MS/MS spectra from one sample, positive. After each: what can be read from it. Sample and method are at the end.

MsmsSpectrum(title="F1", selected_ion_mz=673.5491, z="1+", mz=np.array([97.9758,137.0692,195.8885,234.7754,399.3015,400.2852,417.3108,538.6758,559.4730,574.9210,655.5394,656.5265,673.5519]), rel_int=np.array([1,50,1,1,2,2,2,1,7,1,2,4,100]), annotation=["","C5H10N2NaO+","","","C23H40N2NaO2+","","C23H42N2NaO3+","","","","","C39H71NNaO5+ (NH3 lost)","C39H74N2NaO5+ precursor"])
Result: C39H74N2NaO5+; most likely C39H74N2O5 as [M+Na]+. No structure assigned. Retention time: 629 s. CE 35.
Ranked candidates for C39H74N2O5 [M+Na]+: CCCCCCCCC=CCCCCCCCC(=O)OC(CCCCCCCC)CCCCCCC(=O)NC(CCCN)C(=O)O: 18%; CCCCCCCCC=CCCCCCCCC(=O)OC(CCCCCCC)CCCCCCCC(=O)NC(CCCN)C(=O)O (in silico): 3%; other: 79%

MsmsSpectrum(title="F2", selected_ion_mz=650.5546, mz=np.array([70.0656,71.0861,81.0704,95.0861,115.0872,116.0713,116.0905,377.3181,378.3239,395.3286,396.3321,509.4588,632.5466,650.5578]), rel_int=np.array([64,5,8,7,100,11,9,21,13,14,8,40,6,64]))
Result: Tentatively CCCCCCC=CCCCCCCCC(=O)OC(C=CCCCCCCCC)CCCCCCC(=O)NC(CCCN)C(=O)O or a related isomer (C39H72N2O5, [M+H]+). What was isolated is the M+1 isotope of that ion. Retention time: 630 s. CE 35.

MsmsSpectrum(title="F3", selected_ion_mz=649.5515, mz=np.array([70.0656,81.0704,95.0861,97.0766,115.0873,116.0712,263.2379,331.3126,359.3073,377.3181,378.3019,395.3289,631.5443,649.5547]), rel_int=np.array([61,5,4,3,100,13,3,3,7,32,9,20,9,83]), annotation=["C4H8N+","C6H9+","C7H11+","","C5H11N2O+","C5H10NO2+","","","C23H39N2O+","C23H41N2O2+","C23H40NO3+","C23H43N2O3+","C39H71N2O4+ (H2O lost)","C39H73N2O5+ precursor"])
Result: Tentatively CCCCCCC=CCCCCCCCC(=O)OC(C=CCCCCCCCC)CCCCCCC(=O)NC(CCCN)C(=O)O or a related isomer (C39H72N2O5, [M+H]+). Retention time: 631 s. CE 35.
Ranked candidates for C39H72N2O5 [M+H]+: CCCCCCC=CCCCCCCCC(=O)OC(C=CCCCCCCCC)CCCCCCC(=O)NC(CCCN)C(=O)O: 28%; other: 72%

MsmsSpectrum(title="F4", selected_ion_mz=123.0805, z="1+", mz=np.array([67.0546,67.9100,80.0498,81.0701,94.0411,123.0810]), rel_int=np.array([17,11,18,16,10,100]), annotation=["C5H7+ (C3H4O lost)","","","C6H9+ (C2H2O lost)","C6H6O+•","C8H11O+ precursor"])
Result: Ion formula C8H11O+; adduct and structure open. Retention time: 632 s. CE 35.

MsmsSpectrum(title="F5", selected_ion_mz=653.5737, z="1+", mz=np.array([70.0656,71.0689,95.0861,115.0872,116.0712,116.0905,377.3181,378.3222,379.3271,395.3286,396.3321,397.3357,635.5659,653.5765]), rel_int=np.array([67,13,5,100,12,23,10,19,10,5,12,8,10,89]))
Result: Best ion formula, uncertain: C39H75N2O5+. What was isolated is the M+2 isotope of that ion. Retention time: 639 s. CE 35.

MsmsSpectrum(title="F6", selected_ion_mz=580.4450, z="1+", mz=np.array([81.0206,97.9198,162.0767,264.1729,290.2355,306.3449,314.3432,439.3127,489.7053,497.4691,580.4476]), rel_int=np.array([1,1,2,1,1,1,2,1,1,1,100]), annotation=["C4H3NO+•","","","","","","C20H44NO+","","","","C34H59N3NaO3+ precursor"])
Result: C34H59N3NaO3+; most likely C34H59N3O3 as [M+Na]+. No structure assigned. This ion alone may not settle the call. Retention time: 640 s. CE 35.

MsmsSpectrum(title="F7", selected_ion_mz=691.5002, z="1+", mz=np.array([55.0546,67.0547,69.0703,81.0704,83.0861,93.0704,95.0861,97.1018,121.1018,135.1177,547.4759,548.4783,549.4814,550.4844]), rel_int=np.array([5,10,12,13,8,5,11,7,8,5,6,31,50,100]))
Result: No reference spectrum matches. No formula scored well. Neutral losses: C2H8NO4P to 550.4844. Small ions: 135.1177 C10H15+, 121.1018 C9H13+, 97.1018 C7H13+, 95.0861 C7H11+, 93.0704 C7H9+, 83.0861 C6H11+, 81.0704 C6H9+, 69.0703 C5H9+, 67.0547 C5H7+, 55.0546 C4H7+. Retention time: 641 s. CE 35.

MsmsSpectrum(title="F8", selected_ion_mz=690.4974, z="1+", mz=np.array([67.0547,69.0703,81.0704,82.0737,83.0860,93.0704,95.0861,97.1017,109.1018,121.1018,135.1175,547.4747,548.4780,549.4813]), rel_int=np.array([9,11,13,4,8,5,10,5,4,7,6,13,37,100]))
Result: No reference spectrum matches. No formula scored well. Neutral losses: C2H8NO4P to 549.4813. Small ions: 135.1175 C10H15+, 121.1018 C9H13+, 97.1017 C7H13+, 95.0861 C7H11+, 83.0860 C6H11+, 81.0704 C6H9+, 69.0703 C5H9+, 67.0547 C5H7+. Retention time: 646 s. CE 35.

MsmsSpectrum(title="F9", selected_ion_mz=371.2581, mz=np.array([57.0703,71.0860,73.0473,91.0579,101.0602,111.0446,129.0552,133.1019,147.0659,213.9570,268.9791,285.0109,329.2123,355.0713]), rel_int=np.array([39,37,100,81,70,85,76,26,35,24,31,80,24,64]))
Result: Probably not a sample metabolite as such: magnesium adduct ion, MgC18H39N2O2S+. The spectrum may be mixed. Retention time: 651 s. CE 35.

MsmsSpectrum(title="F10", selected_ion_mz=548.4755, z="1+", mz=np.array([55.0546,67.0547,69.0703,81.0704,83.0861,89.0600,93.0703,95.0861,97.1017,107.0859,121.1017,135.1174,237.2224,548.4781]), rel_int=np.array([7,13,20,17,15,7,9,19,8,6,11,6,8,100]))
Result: Best ion formula, uncertain: C35H63O4+. Retention time: 654 s. CE 35.

MsmsSpectrum(title="F11", selected_ion_mz=719.4857, z="1+", mz=np.array([67.0547,69.0704,81.0704,83.0860,93.0704,95.0861,97.1018,109.1017,121.1018,135.1174,237.2224,311.2596,371.1645,547.4747]), rel_int=np.array([8,11,14,9,5,11,7,4,9,7,5,5,7,100]), annotation=["C5H7+","C5H9+","C6H9+","C6H11+","C7H9+","C7H11+","C7H13+","C8H13+","C9H13+","C10H15+","C16H29O+","C19H35O3+","C18H28O6P+","C35H63O4+"])
Result: Best ion formula, uncertain: C38H72O10P+. Retention time: 655 s. CE 35.

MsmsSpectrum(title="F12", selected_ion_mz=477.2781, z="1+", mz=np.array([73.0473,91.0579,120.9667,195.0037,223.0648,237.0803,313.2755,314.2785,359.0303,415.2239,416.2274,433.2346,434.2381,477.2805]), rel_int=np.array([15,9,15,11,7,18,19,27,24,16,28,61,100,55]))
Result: Ion formula C21H44NNaO7P+; adduct and structure open. What was isolated is the M+1 isotope of that ion. Retention time: 666 s. CE 35.

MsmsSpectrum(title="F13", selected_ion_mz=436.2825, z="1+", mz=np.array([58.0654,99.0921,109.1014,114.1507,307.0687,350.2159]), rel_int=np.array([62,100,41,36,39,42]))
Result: Ion formula C21H43NO6P+; adduct and structure open. This ion alone may not settle the call. Some main peaks are unassigned, so the spectrum may be mixed. Retention time: 666 s. CE 35.

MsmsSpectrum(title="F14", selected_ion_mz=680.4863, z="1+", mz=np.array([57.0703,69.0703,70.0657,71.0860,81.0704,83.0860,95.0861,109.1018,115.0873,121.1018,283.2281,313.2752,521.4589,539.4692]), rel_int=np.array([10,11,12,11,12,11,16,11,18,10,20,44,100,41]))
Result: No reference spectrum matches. Candidate ion formulas, none certain: C37H66N3O8+ 0.09. Neutral losses: C2H8NO4P to 539.4692. Small ions: 121.1018 C9H13+, 115.0873 C5H11N2O+, 109.1018 C8H13+, 95.0861 C7H11+, 83.0860 C6H11+, 81.0704 C6H9+, 71.0860 C5H11+, 70.0657 C4H8N+, 69.0703 C5H9+, 57.0703 C4H9+. Retention time: 669 s. CE 35.

MsmsSpectrum(title="F15", selected_ion_mz=677.5826, z="1+", mz=np.array([70.0656,81.0704,83.0861,95.0861,115.0873,116.0713,331.3124,359.3073,377.3181,378.3022,395.3288,536.4780,659.5754,677.5861]), rel_int=np.array([60,5,3,5,100,12,3,7,32,9,21,9,7,80]), annotation=["C4H8N+","C6H9+","","C7H11+","C5H11N2O+","C5H10NO2+","","C23H39N2O+","C23H41N2O2+","C23H40NO3+","C23H43N2O3+","","C41H75N2O4+ (H2O lost)","C41H77N2O5+ precursor"])
Result: Tentatively CCCCCCCCC=CCCCCCCCC(=O)OC(C=CCCCCCCCC)CCCCCCC(=O)NC(CCCN)C(=O)O or a related isomer (C41H76N2O5, [M+H]+). Retention time: 671 s. CE 35.
Ranked candidates for C41H76N2O5 [M+H]+: CCCCCCCCC=CCCCCCCCC(=O)OC(C=CCCCCCCCC)CCCCCCC(=O)NC(CCCN)C(=O)O: 33%; other: 67%

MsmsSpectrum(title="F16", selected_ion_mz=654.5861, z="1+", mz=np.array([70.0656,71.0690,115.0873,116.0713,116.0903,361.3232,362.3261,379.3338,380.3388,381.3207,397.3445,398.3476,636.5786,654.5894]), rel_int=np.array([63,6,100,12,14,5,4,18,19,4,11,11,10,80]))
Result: C39H77N2O5+; most likely C39H76N2O5 as [M+H]+. No structure assigned. What was isolated is the M+1 isotope of that ion. Retention time: 672 s. CE 35.

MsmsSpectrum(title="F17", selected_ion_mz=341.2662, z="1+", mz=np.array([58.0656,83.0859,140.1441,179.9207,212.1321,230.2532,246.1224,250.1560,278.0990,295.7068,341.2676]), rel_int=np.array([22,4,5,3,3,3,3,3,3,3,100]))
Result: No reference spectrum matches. No formula scored well. Small ions: 140.1441 C9H18N+, 83.0859 C6H11+, 58.0656 C3H8N+. Retention time: 672 s. CE 35.

MsmsSpectrum(title="F18", selected_ion_mz=467.2769, z="1+", mz=np.array([57.0703,58.0653,67.0544,69.0701,71.0860,81.0704,83.0861,85.1017,95.0862,98.9847,109.1015,155.0111,313.2750,449.2682]), rel_int=np.array([17,4,4,5,14,6,6,8,10,13,5,32,100,21]), annotation=["C4H9+","","C5H7+","C5H9+","C5H11+","C6H9+","C6H11+","C6H13+","C7H11+","H4O4P+","C8H13+","C3H8O5P+","C19H37O3+","C22H42O7P+ (H2O lost)"])
Result: Best ion formula, uncertain: C22H44O8P+. Class: Glycerophospholipids. Retention time: 674 s. CE 35.

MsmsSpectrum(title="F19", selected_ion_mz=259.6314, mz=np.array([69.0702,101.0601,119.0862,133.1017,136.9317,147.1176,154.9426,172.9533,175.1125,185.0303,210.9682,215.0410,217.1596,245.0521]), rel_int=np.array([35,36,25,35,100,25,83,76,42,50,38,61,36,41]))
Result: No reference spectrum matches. No formula scored well. Retention time: 675 s. CE 35.

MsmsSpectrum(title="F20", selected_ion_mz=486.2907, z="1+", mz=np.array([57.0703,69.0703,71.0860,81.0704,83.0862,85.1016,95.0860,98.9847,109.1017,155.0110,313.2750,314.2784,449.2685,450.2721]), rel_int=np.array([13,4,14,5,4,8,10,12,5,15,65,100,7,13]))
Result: Ion formula C22H46O9P+; adduct and structure open. What was isolated is the M+1 isotope of that ion. Retention time: 675 s. CE 35.

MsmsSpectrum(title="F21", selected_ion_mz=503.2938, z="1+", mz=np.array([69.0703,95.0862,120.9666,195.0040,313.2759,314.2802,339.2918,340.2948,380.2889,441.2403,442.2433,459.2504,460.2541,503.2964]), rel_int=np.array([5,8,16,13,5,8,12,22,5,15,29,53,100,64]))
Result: Ion formula C23H46NNaO7P+; adduct and structure open. What was isolated is the M+1 isotope of that ion. Retention time: 675 s. CE 35.

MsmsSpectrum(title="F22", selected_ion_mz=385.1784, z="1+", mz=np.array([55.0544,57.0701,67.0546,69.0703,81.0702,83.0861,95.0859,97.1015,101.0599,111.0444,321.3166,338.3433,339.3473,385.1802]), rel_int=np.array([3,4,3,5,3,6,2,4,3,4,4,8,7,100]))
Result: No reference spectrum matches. No formula scored well. Small ions: 111.0444 C6H7O2+, 101.0599 C5H9O2+, 97.1015 C7H13+, 95.0859 C7H11+, 83.0861 C6H11+, 81.0702 C6H9+, 69.0703 C5H9+, 67.0546 C5H7+, 57.0701 C4H9+, 55.0544 C4H7+. Retention time: 677 s. CE 35.

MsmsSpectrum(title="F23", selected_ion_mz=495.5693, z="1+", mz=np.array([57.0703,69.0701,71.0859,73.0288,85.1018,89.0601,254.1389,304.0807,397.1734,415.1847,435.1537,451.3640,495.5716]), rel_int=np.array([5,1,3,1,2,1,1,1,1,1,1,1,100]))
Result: Best ion formula, uncertain: C34H72N+. What was isolated is the M+1 isotope of that ion. Retention time: 679 s. CE 35.

MsmsSpectrum(title="F24", selected_ion_mz=678.4703, mz=np.array([67.0547,70.0656,81.0704,95.0861,109.1017,115.0872,116.0712,116.0905,313.2751,377.3181,378.3247,395.3286,396.3331,537.4526]), rel_int=np.array([6,68,12,11,7,100,12,5,22,26,9,16,6,37]), annotation=["C5H7+","C4H8N+","C6H9+","C7H11+","C8H13+","","C5H10NO2+","","C19H37O3+","","C20H44NO5+","","","C33H61O5+"])
Result: Best ion formula, uncertain: C35H69NO9P+. This ion alone may not settle the call. The spectrum may be mixed. Retention time: 679 s. CE 35.

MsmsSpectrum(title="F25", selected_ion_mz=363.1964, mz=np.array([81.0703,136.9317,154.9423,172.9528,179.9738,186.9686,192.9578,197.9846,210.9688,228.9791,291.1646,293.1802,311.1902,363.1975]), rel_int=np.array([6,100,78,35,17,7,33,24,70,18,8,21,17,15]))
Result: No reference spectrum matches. No formula scored well. Small ions: 81.0703 C6H9+. The spectrum may be mixed. Retention time: 680 s. CE 35.

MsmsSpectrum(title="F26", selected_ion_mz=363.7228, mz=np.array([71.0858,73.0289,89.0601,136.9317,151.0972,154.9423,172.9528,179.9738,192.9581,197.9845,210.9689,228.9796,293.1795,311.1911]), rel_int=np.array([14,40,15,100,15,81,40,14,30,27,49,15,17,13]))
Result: Reads as inorganic or metal-containing ion. The spectrum may be mixed. Retention time: 682 s. CE 35.

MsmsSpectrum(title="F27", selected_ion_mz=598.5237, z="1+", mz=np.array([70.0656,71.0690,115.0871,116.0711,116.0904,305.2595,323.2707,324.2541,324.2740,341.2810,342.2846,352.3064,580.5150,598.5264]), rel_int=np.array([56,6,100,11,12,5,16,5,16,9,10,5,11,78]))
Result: Best ion formula, uncertain: C35H69N2O5+. What was isolated is the M+1 isotope of that ion. Retention time: 684 s. CE 35.

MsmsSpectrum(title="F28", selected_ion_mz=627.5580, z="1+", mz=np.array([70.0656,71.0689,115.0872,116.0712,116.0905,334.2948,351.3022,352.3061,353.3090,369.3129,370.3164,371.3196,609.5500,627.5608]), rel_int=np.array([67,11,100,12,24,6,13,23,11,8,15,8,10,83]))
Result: Tentatively CCCCCCCCCCCCCCCC(=O)OC(CCCCCCCCCCCCC)CC(=O)NC(CCCN)C(=O)O or a related isomer (C37H72N2O5, [M+H]+). Class: Carboxylic acids and derivatives. What was isolated is the M+2 isotope of that ion. Retention time: 690 s. CE 35.

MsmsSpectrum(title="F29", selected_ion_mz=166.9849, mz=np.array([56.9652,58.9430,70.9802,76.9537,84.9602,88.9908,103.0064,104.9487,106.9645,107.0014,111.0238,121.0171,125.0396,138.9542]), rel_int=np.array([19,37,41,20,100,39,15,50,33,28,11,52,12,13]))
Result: Reads as inorganic or metal-containing ion. Retention time: 695 s. CE 35.

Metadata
Source: Vibrio cholerae
MS platform: Thermo Fusion Orbitrap
Study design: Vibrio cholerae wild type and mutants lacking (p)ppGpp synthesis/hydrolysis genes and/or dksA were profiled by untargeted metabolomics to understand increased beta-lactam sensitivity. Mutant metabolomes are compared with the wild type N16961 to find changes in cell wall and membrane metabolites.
Sample metadata: material: bacterial cells; strain: N16961 background; genotype: wild type; method: rp pos
Data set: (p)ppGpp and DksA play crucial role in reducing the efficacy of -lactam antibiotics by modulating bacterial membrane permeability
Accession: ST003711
